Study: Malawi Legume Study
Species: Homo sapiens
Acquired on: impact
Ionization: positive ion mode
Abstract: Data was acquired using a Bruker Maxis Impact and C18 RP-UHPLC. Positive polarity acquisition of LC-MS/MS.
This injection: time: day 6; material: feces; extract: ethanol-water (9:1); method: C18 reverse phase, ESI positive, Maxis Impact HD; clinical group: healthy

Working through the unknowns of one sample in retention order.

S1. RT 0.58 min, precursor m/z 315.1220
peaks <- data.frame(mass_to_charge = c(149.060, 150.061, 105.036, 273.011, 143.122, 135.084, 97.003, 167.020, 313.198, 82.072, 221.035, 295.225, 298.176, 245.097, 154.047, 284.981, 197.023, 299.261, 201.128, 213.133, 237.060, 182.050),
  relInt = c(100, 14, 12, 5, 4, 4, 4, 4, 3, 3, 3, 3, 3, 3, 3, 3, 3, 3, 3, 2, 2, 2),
  ann = c("C9H9O2+ (piece *CCOC(=O)c1ccccc1)", NA, NA, NA, NA, NA, NA, NA, NA, NA, NA, NA, NA, NA, NA, NA, NA, NA, NA, NA, NA, NA))
ID: Likely Diethylene glycol dibenzoate, O=C(OCCOCCOC(=O)c1ccccc1)c1ccccc1 (C18H18O5, [M+H]+). A better scan would help confirm this.
Possible structures for C18H18O5 [M+H]+ (probability): Diethylene glycol dibenzoate, O=C(OCCOCCOC(=O)c1ccccc1)c1ccccc1 (0.86); other (0.14)

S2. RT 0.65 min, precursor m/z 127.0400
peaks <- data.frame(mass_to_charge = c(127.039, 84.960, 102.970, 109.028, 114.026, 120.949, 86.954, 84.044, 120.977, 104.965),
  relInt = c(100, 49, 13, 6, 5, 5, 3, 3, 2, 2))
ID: Reads as inorganic or metal-containing ion.

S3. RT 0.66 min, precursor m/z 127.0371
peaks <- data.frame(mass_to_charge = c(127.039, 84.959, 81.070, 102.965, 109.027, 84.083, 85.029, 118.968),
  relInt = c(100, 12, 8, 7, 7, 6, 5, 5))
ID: Reads as inorganic or metal-containing ion. A better scan would help confirm this.

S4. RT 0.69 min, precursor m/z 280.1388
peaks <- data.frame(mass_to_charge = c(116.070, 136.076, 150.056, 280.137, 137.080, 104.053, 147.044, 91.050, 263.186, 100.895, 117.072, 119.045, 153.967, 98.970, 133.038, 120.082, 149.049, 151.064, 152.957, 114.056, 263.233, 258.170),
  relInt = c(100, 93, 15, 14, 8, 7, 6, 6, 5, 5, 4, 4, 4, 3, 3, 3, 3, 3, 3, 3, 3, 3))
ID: Formula candidates: C11H22NO7+, score 0.73. Assuming C11H22NO7+: main product ions: 150.056 C8H8NO2+, 147.044 C9H7O2+.

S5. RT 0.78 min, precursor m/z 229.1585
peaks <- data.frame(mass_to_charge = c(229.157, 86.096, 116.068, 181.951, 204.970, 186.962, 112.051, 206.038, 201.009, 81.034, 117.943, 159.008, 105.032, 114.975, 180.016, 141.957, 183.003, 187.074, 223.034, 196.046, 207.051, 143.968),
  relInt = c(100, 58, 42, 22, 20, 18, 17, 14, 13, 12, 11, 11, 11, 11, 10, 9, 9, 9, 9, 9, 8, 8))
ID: Small ions: 81.034 C5H5O+.

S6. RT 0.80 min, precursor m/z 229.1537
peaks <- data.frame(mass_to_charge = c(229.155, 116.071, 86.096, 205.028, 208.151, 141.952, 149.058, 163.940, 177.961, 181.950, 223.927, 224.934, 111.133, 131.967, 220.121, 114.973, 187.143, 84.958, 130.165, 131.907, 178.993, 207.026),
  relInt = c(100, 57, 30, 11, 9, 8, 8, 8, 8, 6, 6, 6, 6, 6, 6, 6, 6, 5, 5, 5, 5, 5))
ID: Ion formula probably C11H21N2O3+.

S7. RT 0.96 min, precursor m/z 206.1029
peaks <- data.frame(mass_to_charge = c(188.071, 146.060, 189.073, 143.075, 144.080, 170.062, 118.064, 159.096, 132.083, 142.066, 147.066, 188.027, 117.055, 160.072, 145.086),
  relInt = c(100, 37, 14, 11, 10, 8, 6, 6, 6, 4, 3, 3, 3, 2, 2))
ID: Ion formula probably C8H16NO5+. This spectrum alone may not be enough to confirm it. Some main peaks are unassigned, so the spectrum may be mixed.

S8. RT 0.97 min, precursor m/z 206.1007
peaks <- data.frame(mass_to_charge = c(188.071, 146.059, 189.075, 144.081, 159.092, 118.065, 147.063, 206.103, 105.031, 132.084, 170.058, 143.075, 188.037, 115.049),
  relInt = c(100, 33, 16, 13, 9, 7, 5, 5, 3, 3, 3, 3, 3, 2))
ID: Small ions: 144.081 C10H10N+, 118.065 C8H8N+.

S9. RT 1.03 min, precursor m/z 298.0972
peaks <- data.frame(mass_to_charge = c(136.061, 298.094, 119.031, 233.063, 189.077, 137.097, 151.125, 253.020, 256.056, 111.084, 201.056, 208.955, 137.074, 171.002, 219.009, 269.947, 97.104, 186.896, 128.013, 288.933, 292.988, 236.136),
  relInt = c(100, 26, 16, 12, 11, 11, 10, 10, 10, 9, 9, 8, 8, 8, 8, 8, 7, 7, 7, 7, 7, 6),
  ann = c("C5H6N5+", "C11H16N5O3S+ (precursor)", NA, NA, "C9H9N4O+", NA, NA, NA, NA, NA, NA, NA, NA, NA, NA, NA, NA, NA, NA, NA, NA, NA))
ID: [M+H]+ of C11H15N5O3S; best candidate, uncertain: 5'-methylthioadenosine, CSCC1OC(n2cnc3c(N)ncnc32)C(O)C1O. A better scan would help confirm this.
Possible structures for C11H15N5O3S [M+H]+ (probability): 5'-methylthioadenosine, CSCC1OC(n2cnc3c(N)ncnc32)C(O)C1O (0.51); CSC1C(O)C(CO)OC1n1cnc2c(N)ncnc21 (0.11); CC1(n2cnc3c(N)ncnc32)OC(CO)C(O)C1S (0.04); other (0.34)

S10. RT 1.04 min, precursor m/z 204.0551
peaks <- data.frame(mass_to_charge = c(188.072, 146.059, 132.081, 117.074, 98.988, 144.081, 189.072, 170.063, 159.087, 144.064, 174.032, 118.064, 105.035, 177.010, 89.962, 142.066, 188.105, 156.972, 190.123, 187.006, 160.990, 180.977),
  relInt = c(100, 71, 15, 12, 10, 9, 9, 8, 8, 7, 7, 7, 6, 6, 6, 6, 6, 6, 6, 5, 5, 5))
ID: Probably not a sample metabolite as such: calcium adduct ion, CaC6H14NO4+.

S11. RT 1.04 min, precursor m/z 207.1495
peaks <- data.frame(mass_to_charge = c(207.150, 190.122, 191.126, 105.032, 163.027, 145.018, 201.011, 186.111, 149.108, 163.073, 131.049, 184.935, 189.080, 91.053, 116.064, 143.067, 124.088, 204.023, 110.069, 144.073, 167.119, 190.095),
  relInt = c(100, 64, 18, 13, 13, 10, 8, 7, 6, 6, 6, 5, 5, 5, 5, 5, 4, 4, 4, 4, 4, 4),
  ann = c("C12H19N2O+ (precursor)", "C12H16NO+ (loss of NH3)", NA, NA, NA, NA, NA, NA, "C9H13N2+ (loss of C3H6O)", NA, NA, NA, NA, "C7H7+", NA, NA, NA, NA, NA, NA, "C9H15N2O+ (loss of C3H4)", NA))
ID: Likely formula C12H18N2O ([M+H]+, ion C12H19N2O+).
Possible structures for C12H18N2O [M+H]+ (probability): N-(5-aminopentyl)benzamide, NCCCCCNC(=O)c1ccccc1 (0.24); N-(4-aminobutyl)-N-methylbenzamide, CN(CCCCN)C(=O)c1ccccc1 (0.04); other (0.72)

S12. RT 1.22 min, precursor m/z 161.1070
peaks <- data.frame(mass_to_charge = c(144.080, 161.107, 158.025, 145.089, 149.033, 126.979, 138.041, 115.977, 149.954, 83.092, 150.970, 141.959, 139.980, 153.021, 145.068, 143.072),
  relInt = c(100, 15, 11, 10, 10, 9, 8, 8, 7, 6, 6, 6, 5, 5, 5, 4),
  ann = c("C10H10N+ (loss of NH3)", "C10H13N2+ (precursor)", NA, NA, NA, NA, NA, NA, NA, NA, NA, NA, NA, NA, NA, NA))
ID: Likely formula C10H12N2 ([M+H]+, ion C10H13N2+). Likely class: Indoles and derivatives. A better scan would help confirm this.
Possible structures for C10H12N2 [M+H]+ (probability): Tryptamine, NCCc1c[nH]c2ccccc12 (0.31); 1-(1H-indol-3-yl)ethanamine, CC(N)c1c[nH]c2ccccc12 (0.03); other (0.66)

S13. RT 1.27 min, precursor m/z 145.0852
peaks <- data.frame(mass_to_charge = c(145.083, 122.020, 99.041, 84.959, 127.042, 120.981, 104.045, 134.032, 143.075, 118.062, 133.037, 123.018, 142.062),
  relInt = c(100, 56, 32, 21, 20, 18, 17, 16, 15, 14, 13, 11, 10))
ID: Ion formula probably C7H13O3+. A better scan would help confirm this.

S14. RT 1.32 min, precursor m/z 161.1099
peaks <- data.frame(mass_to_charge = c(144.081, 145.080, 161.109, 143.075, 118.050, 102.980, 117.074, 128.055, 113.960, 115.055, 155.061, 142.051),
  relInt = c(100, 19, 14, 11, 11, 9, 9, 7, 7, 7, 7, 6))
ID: Ion formula probably C7H17N2S+. A better scan would help confirm this.

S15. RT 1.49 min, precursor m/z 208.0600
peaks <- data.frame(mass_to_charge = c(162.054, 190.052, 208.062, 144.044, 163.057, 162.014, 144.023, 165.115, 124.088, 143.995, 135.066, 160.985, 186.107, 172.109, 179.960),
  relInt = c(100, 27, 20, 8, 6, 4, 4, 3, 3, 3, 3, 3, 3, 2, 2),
  ann = c("C9H8NO2+ (loss of CH2O2)", "C10H8NO3+ (loss of H2O)", "C10H10NO4+ (precursor)", "C9H6NO+ (loss of CH2O2 + H2O)", NA, NA, NA, NA, NA, NA, NA, NA, NA, NA, NA))
ID: Likely formula C10H9NO4 ([M+H]+, ion C10H10NO4+). A better scan would help confirm this.

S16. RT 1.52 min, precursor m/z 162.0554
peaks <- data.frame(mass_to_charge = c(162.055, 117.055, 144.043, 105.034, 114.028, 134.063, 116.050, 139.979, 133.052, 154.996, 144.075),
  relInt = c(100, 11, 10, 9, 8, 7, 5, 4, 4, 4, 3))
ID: Ion formula C9H8NO2+; adduct and structure open. Possibly formed in the source.

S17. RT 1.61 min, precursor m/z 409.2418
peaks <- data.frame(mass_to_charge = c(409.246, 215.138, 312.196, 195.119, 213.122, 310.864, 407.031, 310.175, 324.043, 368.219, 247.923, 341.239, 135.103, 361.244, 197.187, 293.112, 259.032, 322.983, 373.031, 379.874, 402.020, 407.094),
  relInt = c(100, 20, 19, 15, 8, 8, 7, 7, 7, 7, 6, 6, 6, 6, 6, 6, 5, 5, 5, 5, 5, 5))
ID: Ion formula probably C20H33N4O5+. A better scan would help confirm this.

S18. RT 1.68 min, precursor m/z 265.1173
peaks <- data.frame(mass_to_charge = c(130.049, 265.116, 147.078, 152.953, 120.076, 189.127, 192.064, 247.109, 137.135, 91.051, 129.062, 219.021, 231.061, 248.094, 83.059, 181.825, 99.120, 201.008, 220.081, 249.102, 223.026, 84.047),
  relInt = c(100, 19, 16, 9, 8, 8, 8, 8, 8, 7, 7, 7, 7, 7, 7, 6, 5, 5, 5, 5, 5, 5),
  ann = c("C5H8NO3+", "C13H17N2O4+ (precursor)", NA, NA, NA, NA, NA, "C13H15N2O3+ (loss of H2O)", NA, "C2H7N2O2+", NA, NA, NA, NA, NA, NA, NA, NA, NA, NA, NA, NA))
ID: [M+H]+ of C13H16N2O4; a weak lead is Phenylacetylglutamine, NC(=O)CCC(NC(=O)Cc1ccccc1)C(=O)O or something close to it. Likely class: Carboxylic acids and derivatives.
Possible structures for C13H16N2O4 [M+H]+ (probability): Phenylacetylglutamine, NC(=O)CCC(NC(=O)Cc1ccccc1)C(=O)O (0.39); other (0.61)

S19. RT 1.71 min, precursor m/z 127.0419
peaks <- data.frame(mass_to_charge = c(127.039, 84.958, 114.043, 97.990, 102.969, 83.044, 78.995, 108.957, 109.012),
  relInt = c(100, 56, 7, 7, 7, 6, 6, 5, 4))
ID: Reads as inorganic or metal-containing ion.

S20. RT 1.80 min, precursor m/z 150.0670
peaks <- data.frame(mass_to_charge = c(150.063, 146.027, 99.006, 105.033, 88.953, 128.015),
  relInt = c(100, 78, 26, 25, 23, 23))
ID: Ion formula probably C7H8N3O+. A better scan would help confirm this.

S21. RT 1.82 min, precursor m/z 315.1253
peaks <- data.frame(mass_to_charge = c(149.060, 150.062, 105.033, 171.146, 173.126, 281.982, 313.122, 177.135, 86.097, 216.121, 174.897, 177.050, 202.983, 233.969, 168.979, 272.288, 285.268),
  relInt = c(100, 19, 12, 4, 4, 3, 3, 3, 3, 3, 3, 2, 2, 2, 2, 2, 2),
  ann = c("C9H9O2+ (piece *CCOC(=O)c1ccccc1)", NA, "C7H5O+ benzoyl", NA, NA, NA, NA, NA, NA, NA, NA, NA, NA, NA, NA, NA, NA))
ID: Likely Diethylene glycol dibenzoate, O=C(OCCOCCOC(=O)c1ccccc1)c1ccccc1 (C18H18O5, [M+H]+).
Possible structures for C18H18O5 [M+H]+ (probability): Diethylene glycol dibenzoate, O=C(OCCOCCOC(=O)c1ccccc1)c1ccccc1 (0.86); other (0.14)

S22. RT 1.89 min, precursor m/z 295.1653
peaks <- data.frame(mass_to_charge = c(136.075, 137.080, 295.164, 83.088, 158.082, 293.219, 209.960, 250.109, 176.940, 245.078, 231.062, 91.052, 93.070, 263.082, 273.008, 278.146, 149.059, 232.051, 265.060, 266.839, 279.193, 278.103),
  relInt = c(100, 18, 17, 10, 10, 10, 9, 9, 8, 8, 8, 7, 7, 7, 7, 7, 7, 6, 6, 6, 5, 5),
  ann = c("C8H10NO+", NA, "C15H23N2O4+ (precursor)", NA, "C7H12NO3+", NA, NA, "C13H16NO4+ (loss of C2H7N)", NA, NA, NA, NA, "C7H9+", NA, NA, NA, "C9H9O2+", NA, NA, NA, NA, NA))
ID: [M+H]+ of C15H22N2O4; a weak lead is H-Tyr-Leu-OH, CC(C)CC(NC(=O)C(N)Cc1ccc(O)cc1)C(=O)O or something close to it. Likely class: Carboxylic acids and derivatives.
Possible structures for C15H22N2O4 [M+H]+ (probability): H-Tyr-Leu-OH, CC(C)CC(NC(=O)C(N)Cc1ccc(O)cc1)C(=O)O (0.10); other (0.90)
